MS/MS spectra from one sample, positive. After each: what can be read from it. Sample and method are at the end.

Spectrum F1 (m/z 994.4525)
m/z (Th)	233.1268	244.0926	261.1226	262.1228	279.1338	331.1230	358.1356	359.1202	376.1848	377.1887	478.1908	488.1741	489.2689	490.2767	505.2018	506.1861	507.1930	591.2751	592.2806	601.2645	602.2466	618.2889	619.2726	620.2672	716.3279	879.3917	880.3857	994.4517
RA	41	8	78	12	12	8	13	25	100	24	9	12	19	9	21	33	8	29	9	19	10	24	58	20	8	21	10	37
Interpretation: Tentative composition C47H64N9O15+. Retention 229 s.

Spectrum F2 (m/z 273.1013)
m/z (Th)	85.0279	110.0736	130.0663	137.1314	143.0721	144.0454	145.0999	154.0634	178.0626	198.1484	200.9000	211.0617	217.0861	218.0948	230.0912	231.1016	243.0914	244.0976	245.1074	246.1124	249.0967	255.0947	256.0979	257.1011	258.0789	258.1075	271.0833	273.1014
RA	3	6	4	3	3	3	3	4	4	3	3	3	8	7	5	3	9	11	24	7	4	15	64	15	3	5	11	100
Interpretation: Ion C18H13N2O+, likely [M+H]+ of C18H12N2O; structure open. Retention 243 s.
Structure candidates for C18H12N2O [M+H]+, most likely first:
  34% 5,7-dihydroindolo[2,3-b]carbazol-6-ol, Oc1c2[nH]c3ccccc3c2cc2c1[nH]c1ccccc12
  8% 3-(quinolin-4-ylmethylidene)-1H-indol-2-one, O=C1Nc2ccccc2C1=Cc1ccnc2ccccc12
  58% none of these
Annotated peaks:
  273.1014 C18H13N2O+ (precursor)
  255.0947 C18H11N2+ loss of H2O
  245.1074 C17H13N2+ loss of CO
  243.0914 C17H11N2+ loss of CH2O
  218.0948 C16H12N+ loss of C2HNO
  154.0634 C11H8N+
  144.0454 C9H6NO+
  130.0663 C9H8N+

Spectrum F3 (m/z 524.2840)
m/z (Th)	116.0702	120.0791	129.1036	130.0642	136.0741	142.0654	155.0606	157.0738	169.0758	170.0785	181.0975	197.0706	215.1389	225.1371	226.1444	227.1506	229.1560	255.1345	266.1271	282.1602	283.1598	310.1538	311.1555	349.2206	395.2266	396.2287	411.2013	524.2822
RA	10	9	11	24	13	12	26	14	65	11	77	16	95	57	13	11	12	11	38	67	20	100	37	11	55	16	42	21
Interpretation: Low-mass fragments fit 116.0702 C5H10NO2+. Formula: undetermined. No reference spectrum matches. Retention 243 s.

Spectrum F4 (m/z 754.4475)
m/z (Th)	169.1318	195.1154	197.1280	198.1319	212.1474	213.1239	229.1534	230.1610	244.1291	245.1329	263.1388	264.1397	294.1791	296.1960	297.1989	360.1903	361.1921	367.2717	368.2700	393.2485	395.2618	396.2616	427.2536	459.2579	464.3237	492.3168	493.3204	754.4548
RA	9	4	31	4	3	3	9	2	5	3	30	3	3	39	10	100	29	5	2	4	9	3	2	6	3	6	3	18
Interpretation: Ion C39H60N7O8+, likely [M+H]+ of C39H59N7O8; structure open. Retention 241 s.
Structure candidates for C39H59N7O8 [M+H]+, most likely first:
  12% CC(C)C(N)C(=O)N1CCCC1C(=O)NC(C(=O)NC(C(=O)N1CCCC1C(=O)N1CCCC1C(=O)NC(Cc1ccccc1)C(=O)O)C(C)C)C(C)C (in silico)
  88% none of these
Annotated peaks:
  754.4548 C39H60N7O8+ (precursor)
  263.1388 C14H19N2O3+
  229.1534 C11H21N2O3+
  197.1280 C10H17N2O2+

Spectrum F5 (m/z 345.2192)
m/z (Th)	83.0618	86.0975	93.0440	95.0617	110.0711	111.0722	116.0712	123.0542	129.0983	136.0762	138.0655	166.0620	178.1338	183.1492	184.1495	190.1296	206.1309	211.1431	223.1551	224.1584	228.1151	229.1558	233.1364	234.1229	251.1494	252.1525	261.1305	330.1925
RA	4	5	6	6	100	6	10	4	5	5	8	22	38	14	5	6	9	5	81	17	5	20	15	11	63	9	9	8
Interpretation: Probably not a sample metabolite as such: magnesium adduct ion, MgC13H34N2O5Na+. Retention 231 s.

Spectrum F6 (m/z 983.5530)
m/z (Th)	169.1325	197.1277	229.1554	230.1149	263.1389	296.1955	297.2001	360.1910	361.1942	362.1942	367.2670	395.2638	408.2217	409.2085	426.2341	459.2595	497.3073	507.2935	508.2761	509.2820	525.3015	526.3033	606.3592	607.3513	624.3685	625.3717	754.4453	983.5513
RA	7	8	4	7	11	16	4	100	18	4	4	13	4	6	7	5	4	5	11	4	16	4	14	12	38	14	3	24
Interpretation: Ion C48H75N10O12+, likely [M+H]+ of C48H74N10O12; structure open. Retention 240 s.
Annotated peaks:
  983.5513 C48H75N10O12+ (precursor)
  169.1325 C9H17N2O+

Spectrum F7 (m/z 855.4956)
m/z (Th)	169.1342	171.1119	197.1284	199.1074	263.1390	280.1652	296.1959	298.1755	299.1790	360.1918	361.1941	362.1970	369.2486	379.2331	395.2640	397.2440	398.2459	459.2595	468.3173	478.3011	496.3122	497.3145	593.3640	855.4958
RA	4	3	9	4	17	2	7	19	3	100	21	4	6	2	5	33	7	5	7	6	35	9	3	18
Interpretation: Tentatively CC(C)C(NC(=O)C(NC(=O)C1CCCN1C(=O)C(N)C(C)O)C(C)C)C(=O)NC(C(=O)N1CCCC1C(=O)N1CCCC1C(=O)NC(Cc1ccccc1)C(=O)O)C(C)C or a related isomer (C43H66N8O10, [M+H]+). Retention 238 s.
Structure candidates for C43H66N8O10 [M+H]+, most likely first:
  61% CC(C)C(NC(=O)C(NC(=O)C1CCCN1C(=O)C(N)C(C)O)C(C)C)C(=O)NC(C(=O)N1CCCC1C(=O)N1CCCC1C(=O)NC(Cc1ccccc1)C(=O)O)C(C)C
  39% none of these
Annotated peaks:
  855.4958 C43H67N8O10+ (precursor)
  197.1284 C10H17N2O2+

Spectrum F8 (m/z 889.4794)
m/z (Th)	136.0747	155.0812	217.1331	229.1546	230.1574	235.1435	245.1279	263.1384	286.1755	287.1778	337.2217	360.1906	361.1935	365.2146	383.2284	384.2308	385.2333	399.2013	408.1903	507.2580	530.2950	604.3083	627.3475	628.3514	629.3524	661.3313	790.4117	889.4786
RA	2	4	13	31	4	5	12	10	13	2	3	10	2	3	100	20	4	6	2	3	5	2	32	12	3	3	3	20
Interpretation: Tentatively CCC(C)C(NC(=O)C1CCCN1C(=O)CNC(=O)C1CCCN1C(=O)C(Cc1ccccc1)NC(=O)C1CCCN1C(=O)C(Cc1ccc(O)cc1)NC(=O)C(N)C(C)C)C(=O)O or a related isomer (C46H64N8O10, [M+H]+). Retention 246 s.
Structure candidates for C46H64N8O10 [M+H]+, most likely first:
  38% CCC(C)C(NC(=O)C1CCCN1C(=O)CNC(=O)C1CCCN1C(=O)C(Cc1ccccc1)NC(=O)C1CCCN1C(=O)C(Cc1ccc(O)cc1)NC(=O)C(N)C(C)C)C(=O)O
  62% none of these
Annotated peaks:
  889.4786 C46H65N8O10+ (precursor)
  217.1331 C13H17N2O+
  155.0812 C7H11N2O2+

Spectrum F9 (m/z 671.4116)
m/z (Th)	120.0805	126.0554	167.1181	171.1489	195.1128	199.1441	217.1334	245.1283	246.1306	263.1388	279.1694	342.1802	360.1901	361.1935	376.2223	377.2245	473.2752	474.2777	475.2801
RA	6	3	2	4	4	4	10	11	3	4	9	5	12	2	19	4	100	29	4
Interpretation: Tentatively CC(C)CC(NC(=O)C(Cc1ccccc1)NC(=O)C1CCCN1C(=O)C1CCCN1C(=O)C(NC(=O)C(N)C(C)C)C(C)C)C(=O)O or a related isomer (C35H54N6O7, [M+H]+). Retention 244 s.
Structure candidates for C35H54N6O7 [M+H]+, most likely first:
  58% CC(C)CC(NC(=O)C(Cc1ccccc1)NC(=O)C1CCCN1C(=O)C1CCCN1C(=O)C(NC(=O)C(N)C(C)C)C(C)C)C(=O)O
  5% CCC(C)C(NC(=O)C(Cc1ccccc1)NC(=O)C1CCCN1C(=O)C1CCCN1C(=O)C(NC(=O)C(N)C(C)C)C(C)C)C(=O)O (in silico)
  37% none of these
Annotated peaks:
  263.1388 C14H19N2O3+
  245.1283 C14H17N2O2+
  217.1334 C13H17N2O+
  195.1128 C10H15N2O2+
  120.0805 C8H10N+

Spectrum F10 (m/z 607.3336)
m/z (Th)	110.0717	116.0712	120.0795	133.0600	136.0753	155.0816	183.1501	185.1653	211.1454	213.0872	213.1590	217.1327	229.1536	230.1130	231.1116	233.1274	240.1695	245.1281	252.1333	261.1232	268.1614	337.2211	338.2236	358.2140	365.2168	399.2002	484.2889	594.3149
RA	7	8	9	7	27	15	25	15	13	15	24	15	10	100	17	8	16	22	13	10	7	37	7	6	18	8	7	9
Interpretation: Low-mass fragments fit 116.0712 C5H10NO2+. Formula: undetermined. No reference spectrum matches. Retention 245 s.

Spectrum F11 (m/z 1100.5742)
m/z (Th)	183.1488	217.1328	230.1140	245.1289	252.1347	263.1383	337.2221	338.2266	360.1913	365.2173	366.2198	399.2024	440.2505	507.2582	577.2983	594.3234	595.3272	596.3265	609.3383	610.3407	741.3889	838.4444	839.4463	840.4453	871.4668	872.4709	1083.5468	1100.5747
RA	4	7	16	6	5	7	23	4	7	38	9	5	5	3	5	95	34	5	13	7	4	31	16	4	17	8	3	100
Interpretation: Composition C55H78N11O13+; not identified further. Likely class: Carboxylic acids and derivatives. Retention 232 s.
Annotated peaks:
  1100.5747 C55H78N11O13+ (precursor)
  217.1328 C13H17N2O+
  183.1488 C10H19N2O+

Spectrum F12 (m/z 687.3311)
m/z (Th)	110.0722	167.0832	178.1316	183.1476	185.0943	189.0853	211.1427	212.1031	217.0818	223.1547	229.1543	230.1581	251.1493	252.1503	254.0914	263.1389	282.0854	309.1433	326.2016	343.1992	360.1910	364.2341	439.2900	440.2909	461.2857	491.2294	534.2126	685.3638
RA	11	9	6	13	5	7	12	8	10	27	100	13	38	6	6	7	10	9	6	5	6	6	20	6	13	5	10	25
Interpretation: Formula: undetermined. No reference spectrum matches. Retention 235 s.

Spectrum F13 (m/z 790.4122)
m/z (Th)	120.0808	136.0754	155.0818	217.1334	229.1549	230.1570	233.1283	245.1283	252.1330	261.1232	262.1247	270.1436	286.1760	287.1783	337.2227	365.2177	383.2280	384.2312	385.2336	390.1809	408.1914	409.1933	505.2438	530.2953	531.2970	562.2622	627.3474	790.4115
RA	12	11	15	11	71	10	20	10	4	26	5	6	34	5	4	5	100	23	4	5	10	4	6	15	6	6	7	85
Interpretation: Likely CCC(C)C(NC(=O)C1CCCN1C(=O)CNC(=O)C1CCCN1C(=O)C(Cc1ccccc1)NC(=O)C1CCCN1C(=O)C(N)Cc1ccc(O)cc1)C(=O)O or a close isomer (C41H55N7O9, [M+H]+). Retention 236 s.
Structure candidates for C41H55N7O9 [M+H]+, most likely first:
  73% CCC(C)C(NC(=O)C1CCCN1C(=O)CNC(=O)C1CCCN1C(=O)C(Cc1ccccc1)NC(=O)C1CCCN1C(=O)C(N)Cc1ccc(O)cc1)C(=O)O
  27% none of these
Annotated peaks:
  790.4115 C41H56N7O9+ (precursor)
  261.1232 C14H17N2O3+
  245.1283 C14H17N2O2+
  233.1283 C13H17N2O2+
  229.1549 C11H21N2O3+
  217.1334 C13H17N2O+
  155.0818 C7H11N2O2+
  136.0754 C8H10NO+
  120.0808 C8H10N+

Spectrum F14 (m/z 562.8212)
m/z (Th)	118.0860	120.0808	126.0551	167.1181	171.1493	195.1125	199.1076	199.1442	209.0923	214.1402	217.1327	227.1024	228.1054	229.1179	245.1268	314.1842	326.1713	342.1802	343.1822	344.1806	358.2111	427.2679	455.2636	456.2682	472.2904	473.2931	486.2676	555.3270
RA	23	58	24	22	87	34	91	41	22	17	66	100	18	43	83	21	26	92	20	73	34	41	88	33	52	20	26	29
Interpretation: Low-mass fragments fit 118.0860 C5H12NO2+. Formula: undetermined. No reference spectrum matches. Retention 246 s.

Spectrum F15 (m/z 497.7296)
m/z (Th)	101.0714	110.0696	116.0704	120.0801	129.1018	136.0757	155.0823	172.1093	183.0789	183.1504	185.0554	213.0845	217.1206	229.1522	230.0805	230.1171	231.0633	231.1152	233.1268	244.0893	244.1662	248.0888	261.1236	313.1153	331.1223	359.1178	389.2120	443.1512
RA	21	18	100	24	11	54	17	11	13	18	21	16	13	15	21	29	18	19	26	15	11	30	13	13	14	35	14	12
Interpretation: Low-mass fragments fit 116.0704 C5H10NO2+, 101.0714 C4H9N2O+. Formula: undetermined. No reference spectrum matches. Retention 231 s.

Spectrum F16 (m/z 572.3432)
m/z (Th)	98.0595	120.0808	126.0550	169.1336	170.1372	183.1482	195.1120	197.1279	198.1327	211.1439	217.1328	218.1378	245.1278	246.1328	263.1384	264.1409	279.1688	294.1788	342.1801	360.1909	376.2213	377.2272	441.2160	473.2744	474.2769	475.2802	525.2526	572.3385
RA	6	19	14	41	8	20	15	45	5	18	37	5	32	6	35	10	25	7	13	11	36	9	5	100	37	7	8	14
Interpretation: Tentatively CC(C)CC(NC(=O)C(Cc1ccccc1)NC(=O)C1CCCN1C(=O)C1CCCN1C(=O)C(N)C(C)C)C(=O)O or a related isomer (C30H45N5O6, [M+H]+). Likely class: Polypeptides. Retention 236 s.
Structure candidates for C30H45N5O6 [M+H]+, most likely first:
  53% CC(C)CC(NC(=O)C(Cc1ccccc1)NC(=O)C1CCCN1C(=O)C1CCCN1C(=O)C(N)C(C)C)C(=O)O
  5% CCC(C)C(NC(=O)C(Cc1ccccc1)NC(=O)C1CCCN1C(=O)C1CCCN1C(=O)C(N)C(C)C)C(=O)O (in silico)
  42% none of these
Annotated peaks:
  572.3385 C30H46N5O6+ (precursor)
  473.2744 C25H37N4O5+ loss of C5H9NO
  441.2160 C23H29N4O5+
  263.1384 C14H19N2O3+
  245.1278 C14H17N2O2+
  217.1328 C13H17N2O+
  211.1439 C11H19N2O2+
  197.1279 C10H17N2O2+
  195.1120 C10H15N2O2+
  183.1482 C10H19N2O+
  169.1336 C9H17N2O+
  126.0550 C6H8NO2+
  120.0808 C8H10N+
  98.0595 C5H8NO+

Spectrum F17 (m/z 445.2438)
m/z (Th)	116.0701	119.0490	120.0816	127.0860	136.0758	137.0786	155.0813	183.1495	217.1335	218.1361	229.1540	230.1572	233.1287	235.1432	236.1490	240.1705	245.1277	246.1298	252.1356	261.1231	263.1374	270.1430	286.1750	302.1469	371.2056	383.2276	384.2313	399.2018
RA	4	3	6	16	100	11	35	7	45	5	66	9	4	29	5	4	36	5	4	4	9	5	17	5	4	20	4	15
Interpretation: Precursor loses C2H6O to 399.2018. Ranked ion formulas (unconfirmed): C23H33N4O5+ 0.11. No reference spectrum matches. Retention 245 s.

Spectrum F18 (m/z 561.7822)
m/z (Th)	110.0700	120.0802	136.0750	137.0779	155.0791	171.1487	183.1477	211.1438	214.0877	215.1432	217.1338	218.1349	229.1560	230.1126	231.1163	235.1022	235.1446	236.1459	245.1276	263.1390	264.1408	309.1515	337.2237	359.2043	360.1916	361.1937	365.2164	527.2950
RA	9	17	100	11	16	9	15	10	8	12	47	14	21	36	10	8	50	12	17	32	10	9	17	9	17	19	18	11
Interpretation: Formula: undetermined. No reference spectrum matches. Retention 235 s.

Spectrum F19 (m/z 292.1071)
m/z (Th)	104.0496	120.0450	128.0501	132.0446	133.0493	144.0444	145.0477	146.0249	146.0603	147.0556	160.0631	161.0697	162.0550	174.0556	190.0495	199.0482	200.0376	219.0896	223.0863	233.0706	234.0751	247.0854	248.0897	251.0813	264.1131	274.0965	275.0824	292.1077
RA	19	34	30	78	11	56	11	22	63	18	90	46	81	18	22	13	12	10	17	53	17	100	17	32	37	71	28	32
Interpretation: Tentative composition C17H14N3O2+. Retention 247 s.
Annotated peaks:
  292.1077 C17H14N3O2+ (precursor)
  275.0824 C17H11N2O2+ loss of NH3
  274.0965 C17H12N3O+ loss of H2O
  264.1131 C16H14N3O+ loss of CO
  251.0813 C15H11N2O2+ loss of C2H3N
  247.0854 C16H11N2O+ loss of CH3NO
  233.0706 C15H9N2O+ loss of C2H5NO
  223.0863 C14H11N2O+ loss of C3H3NO
  219.0896 C15H11N2+ loss of C2H3NO2
  199.0482 C11H7N2O2+ loss of C6H7N
  174.0556 C10H8NO2+
  162.0550 C9H8NO2+
  161.0697 C9H9N2O+
  147.0556 C8H7N2O+
  146.0603 C9H8NO+
  144.0444 C9H6NO+
  132.0446 C8H6NO+
  128.0501 C9H6N+
  120.0450 C7H6NO+
  104.0496 C7H6N+

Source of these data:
Source given for the study: environmental samples
MS platform: maXis
Study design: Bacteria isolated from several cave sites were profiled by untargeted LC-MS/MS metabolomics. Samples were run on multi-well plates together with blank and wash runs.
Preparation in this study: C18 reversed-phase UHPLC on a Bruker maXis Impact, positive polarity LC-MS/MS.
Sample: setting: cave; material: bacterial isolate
Dataset: Cave Bacteria Metabolic Profiling
Accession: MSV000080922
